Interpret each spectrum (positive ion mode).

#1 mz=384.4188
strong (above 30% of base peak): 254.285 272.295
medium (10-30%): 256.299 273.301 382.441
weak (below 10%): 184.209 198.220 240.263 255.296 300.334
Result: Ion formula probably C25H54NO+. Eluted at 11.7 min.
Annotated peaks: 254.285 C17H36N+; 256.299 C17H38N+; 272.295 C17H38NO+

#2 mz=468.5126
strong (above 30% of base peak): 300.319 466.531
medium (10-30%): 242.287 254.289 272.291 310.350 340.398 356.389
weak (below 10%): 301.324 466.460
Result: Ion formula probably C31H66NO+. A better scan would help confirm this. Much of the strong signal is not assigned to this ion. Eluted at 11.6 min.

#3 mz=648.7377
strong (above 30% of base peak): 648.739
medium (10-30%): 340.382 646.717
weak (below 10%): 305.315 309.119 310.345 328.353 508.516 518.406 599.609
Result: Ion formula probably C45H94N+. A better scan would help confirm this. Eluted at 11.4 min.

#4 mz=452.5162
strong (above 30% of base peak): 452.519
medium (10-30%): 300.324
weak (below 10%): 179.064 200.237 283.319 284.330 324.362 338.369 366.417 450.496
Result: Ion formula probably C31H66N+. A better scan would help confirm this. Eluted at 11.5 min.

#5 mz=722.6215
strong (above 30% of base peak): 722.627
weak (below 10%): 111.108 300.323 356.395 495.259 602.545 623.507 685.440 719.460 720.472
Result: Ion formula probably C42H85NNaO6+. This ion alone may not settle the call. Eluted at 11.5 min.

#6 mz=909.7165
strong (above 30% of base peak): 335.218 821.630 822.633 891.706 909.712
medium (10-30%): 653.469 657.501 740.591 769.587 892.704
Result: Ion formula probably C55H98NaO8+. Eluted at 11.6 min.
Annotated peaks: 335.218 C18H32NaO4+; 740.591 C45H81NaO6+•; 821.630 C50H86NaO7+ (loss of C5H12O); 822.633 C50H87NaO7+•; 891.706 C55H96NaO7+ (loss of H2O); 909.712 precursor

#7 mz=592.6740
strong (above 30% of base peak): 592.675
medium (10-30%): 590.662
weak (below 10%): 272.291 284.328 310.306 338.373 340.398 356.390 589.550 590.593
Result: Ion formula probably C41H86N+. Eluted at 11.5 min.

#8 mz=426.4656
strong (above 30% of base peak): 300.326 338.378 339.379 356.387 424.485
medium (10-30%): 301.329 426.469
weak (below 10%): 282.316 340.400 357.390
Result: Ion formula probably C28H60NO+. A better scan would help confirm this. Eluted at 11.6 min.
Annotated peaks: 282.316 C19H40N+; 300.326 C19H42NO+; 338.378 C23H48N+ (loss of C5H12O); 426.469 precursor

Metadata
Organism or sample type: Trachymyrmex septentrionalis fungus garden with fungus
Instrument: maXis
Material: fungus garden
Extract: dichloromethane-methanol 2:1
Method: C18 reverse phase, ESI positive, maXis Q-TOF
Strain: JKS1884
Dataset: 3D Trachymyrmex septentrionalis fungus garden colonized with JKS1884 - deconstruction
